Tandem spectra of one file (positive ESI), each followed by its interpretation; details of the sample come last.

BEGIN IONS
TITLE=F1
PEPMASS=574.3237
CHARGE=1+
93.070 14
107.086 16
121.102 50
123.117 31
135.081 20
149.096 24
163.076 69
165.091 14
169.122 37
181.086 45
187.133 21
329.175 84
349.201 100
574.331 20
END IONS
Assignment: Likely formula C28H44O11 ([M+NH4]+, ion C28H48NO11+). A better scan would help confirm this. Elutes at 5.4 min.
Peak formulas, by exact mass: 93.070: C7H9+; 107.086: C8H11+; 121.102: C9H13+; 123.117: C9H15+; 135.081: C9H11O+; 149.096: C10H13O+; 163.076: C10H11O2+; 165.091: C10H13O2+; 169.122: C10H17O2+; 181.086: C10H13O3+; 187.133: C10H19O3+; 349.201: C20H29O5+

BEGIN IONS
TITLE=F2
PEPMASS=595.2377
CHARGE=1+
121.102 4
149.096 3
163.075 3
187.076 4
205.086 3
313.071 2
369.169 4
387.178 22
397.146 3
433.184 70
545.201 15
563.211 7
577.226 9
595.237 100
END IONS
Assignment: Likely formula C27H40O13 ([M+Na]+, ion C27H40NaO13+). A better scan would help confirm this. Elutes at 5.3 min.
Peak formulas, by exact mass: 121.102: C9H13+; 149.096: C10H13O+; 163.075: C10H11O2+; 187.076: C12H11O2+; 369.169: C20H26NaO5+; 387.178: C20H28NaO6+; 397.146: C17H26NaO9+; 433.184: C21H30NaO8+; 563.211: C26H36NaO12+ loss of CH4O; 577.226: C27H38NaO12+ loss of H2O; 595.237: C27H40NaO13+ (precursor)

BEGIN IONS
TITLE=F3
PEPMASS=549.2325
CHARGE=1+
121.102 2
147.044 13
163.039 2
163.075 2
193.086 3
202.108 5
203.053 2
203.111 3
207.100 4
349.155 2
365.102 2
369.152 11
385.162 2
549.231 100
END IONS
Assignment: Best ion formula, uncertain: C26H38NaO11+. This ion alone may not settle the call. Elutes at 4.9 min.
Peak formulas, by exact mass: 121.102: C9H13+; 147.044: C9H7O2+; 163.039: C9H7O3+; 163.075: C10H11O2+; 193.086: C11H13O3+; 203.053: C6H12NaO6+; 207.100: C10H16NaO3+; 369.152: C16H26NaO8+; 385.162: C20H26NaO6+; 549.231: C26H38NaO11+ (precursor)

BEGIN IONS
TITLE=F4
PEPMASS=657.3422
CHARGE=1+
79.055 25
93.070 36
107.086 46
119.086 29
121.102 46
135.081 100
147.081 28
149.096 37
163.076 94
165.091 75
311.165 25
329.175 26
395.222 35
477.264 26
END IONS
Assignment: Fragments with one fitting formula: 135.081 C9H11O+, 121.102 C9H13+, 119.086 C9H11+, 107.086 C8H11+, 93.070 C7H9+, 79.055 C6H7+. Formula candidates: C40H49O8+, score 0.45. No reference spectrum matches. Elutes at 5.2 min.

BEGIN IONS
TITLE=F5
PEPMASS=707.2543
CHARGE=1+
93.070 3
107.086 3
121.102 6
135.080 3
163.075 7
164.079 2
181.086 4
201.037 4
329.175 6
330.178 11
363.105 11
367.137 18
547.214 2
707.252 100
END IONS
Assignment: Likely formula C32H44O16 ([M+Na]+, ion C32H44NaO16+). Elutes at 5.0 min.
Peak formulas, by exact mass: 93.070: C7H9+; 107.086: C8H11+; 121.102: C9H13+; 135.080: C9H11O+; 163.075: C10H11O2+; 181.086: C10H13O3+; 201.037: C6H10NaO6+; 363.105: C16H20NaO8+; 367.137: C16H24NaO8+; 547.214: C26H36NaO11+; 707.252: C32H44NaO16+ (precursor)

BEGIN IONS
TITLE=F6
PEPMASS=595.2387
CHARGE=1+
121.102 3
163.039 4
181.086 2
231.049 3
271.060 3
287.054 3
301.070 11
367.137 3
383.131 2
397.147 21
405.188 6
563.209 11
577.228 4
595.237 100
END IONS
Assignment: Composition C29H39O13+; not identified further. A better scan would help confirm this. Elutes at 4.9 min.

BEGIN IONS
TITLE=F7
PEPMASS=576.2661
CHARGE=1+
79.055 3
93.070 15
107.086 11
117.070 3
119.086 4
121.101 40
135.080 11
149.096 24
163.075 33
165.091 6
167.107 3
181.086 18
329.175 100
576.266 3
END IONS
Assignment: Best ion formula, uncertain: C26H42NO13+. Elutes at 5.0 min.
Peak formulas, by exact mass: 93.070: C7H9+; 107.086: C8H11+; 121.101: C9H13+; 135.080: C9H11O+; 149.096: C10H13O+; 163.075: C10H11O2+; 165.091: C10H13O2+; 181.086: C10H13O3+; 576.266: C26H42NO13+ (precursor)

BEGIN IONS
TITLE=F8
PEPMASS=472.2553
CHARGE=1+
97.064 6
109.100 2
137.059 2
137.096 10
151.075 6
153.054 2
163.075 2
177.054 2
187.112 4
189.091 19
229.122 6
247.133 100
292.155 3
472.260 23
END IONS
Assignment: Fragments with one fitting formula: 137.096 C9H13O+. No confident formula. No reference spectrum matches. Elutes at 5.1 min.

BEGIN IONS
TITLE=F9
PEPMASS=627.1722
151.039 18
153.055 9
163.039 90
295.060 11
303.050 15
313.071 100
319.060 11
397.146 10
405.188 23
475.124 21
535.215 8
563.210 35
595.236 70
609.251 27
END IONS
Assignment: Best ion formula, uncertain: C31H31O14+. Elutes at 5.0 min.
Peak formulas, by exact mass: 151.039: C8H7O3+; 153.055: C8H9O3+; 163.039: C9H7O3+; 295.060: C17H11O5+; 303.050: C15H11O7+; 313.071: C17H13O6+; 319.060: C19H11O5+; 397.146: C26H21O4+; 475.124: C23H23O11+

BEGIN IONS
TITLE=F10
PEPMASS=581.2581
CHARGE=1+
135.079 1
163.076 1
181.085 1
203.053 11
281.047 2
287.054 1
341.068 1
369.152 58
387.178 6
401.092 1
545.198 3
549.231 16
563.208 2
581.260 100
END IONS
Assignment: Composition C29H41O12+; not identified further. A better scan would help confirm this. Elutes at 5.2 min.

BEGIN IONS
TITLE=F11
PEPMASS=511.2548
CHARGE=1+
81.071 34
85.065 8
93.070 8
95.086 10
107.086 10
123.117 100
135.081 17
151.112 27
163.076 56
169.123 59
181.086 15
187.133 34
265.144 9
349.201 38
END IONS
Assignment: Best ion formula, uncertain: C26H39O10+. Elutes at 5.3 min.
Peak formulas, by exact mass: 81.071: C6H9+; 85.065: C5H9O+; 93.070: C7H9+; 95.086: C7H11+; 107.086: C8H11+; 123.117: C9H15+; 135.081: C9H11O+; 151.112: C10H15O+; 163.076: C10H11O2+; 169.123: C10H17O2+; 181.086: C10H13O3+; 187.133: C10H19O3+; 265.144: C15H21O4+; 349.201: C20H29O5+

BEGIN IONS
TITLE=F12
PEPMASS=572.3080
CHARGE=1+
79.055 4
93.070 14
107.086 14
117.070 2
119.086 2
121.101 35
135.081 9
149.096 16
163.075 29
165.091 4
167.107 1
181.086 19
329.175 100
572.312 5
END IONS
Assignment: Likely formula C28H42O11 ([M+NH4]+, ion C28H46NO11+). Likely class: Prenol lipids. Elutes at 5.1 min.
Peak formulas, by exact mass: 93.070: C7H9+; 107.086: C8H11+; 121.101: C9H13+; 135.081: C9H11O+; 149.096: C10H13O+; 163.075: C10H11O2+; 181.086: C10H13O3+; 572.312: C28H46NO11+ (precursor)

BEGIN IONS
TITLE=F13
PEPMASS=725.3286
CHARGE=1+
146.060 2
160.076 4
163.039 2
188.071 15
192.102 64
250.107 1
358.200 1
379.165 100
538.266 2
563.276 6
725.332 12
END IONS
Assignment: Best ion formula, uncertain: C38H49N2O12+. This ion alone may not settle the call. Elutes at 5.0 min.
Peak formulas, by exact mass: 188.071: C11H10NO2+; 192.102: C11H14NO2+; 379.165: C22H23N2O4+; 563.276: C32H39N2O7+; 725.332: C38H49N2O12+ (precursor)

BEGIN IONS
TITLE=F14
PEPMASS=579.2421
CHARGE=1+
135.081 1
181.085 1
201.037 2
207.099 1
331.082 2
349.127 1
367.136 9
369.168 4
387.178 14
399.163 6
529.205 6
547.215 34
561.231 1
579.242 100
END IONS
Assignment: Best ion formula, uncertain: C27H40NaO12+. Elutes at 5.4 min.
Peak formulas, by exact mass: 201.037: C6H10NaO6+; 207.099: C10H16NaO3+; 367.136: C16H24NaO8+; 369.168: C20H26NaO5+; 387.178: C20H28NaO6+; 399.163: C17H28NaO9+; 547.215: C26H36NaO11+ loss of CH4O; 579.242: C27H40NaO12+ (precursor)

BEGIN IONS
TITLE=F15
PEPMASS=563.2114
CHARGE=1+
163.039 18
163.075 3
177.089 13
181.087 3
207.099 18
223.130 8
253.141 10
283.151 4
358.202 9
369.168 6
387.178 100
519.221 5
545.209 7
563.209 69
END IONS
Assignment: Best ion formula, uncertain: C26H36NaO12+. A better scan would help confirm this. Elutes at 5.3 min.
Peak formulas, by exact mass: 163.039: C9H7O3+; 177.089: C9H14NaO2+; 207.099: C10H16NaO3+; 223.130: C11H20NaO3+; 253.141: C12H22NaO4+; 369.168: C20H26NaO5+; 387.178: C20H28NaO6+; 519.221: C25H36NaO10+ loss of CO2; 563.209: C26H36NaO12+ (precursor)

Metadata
Source: Penstemon hirsutus
MS platform: Orbitrap Fusion
Setting: botanical garden, adult live plants
Material: flower
Dataset: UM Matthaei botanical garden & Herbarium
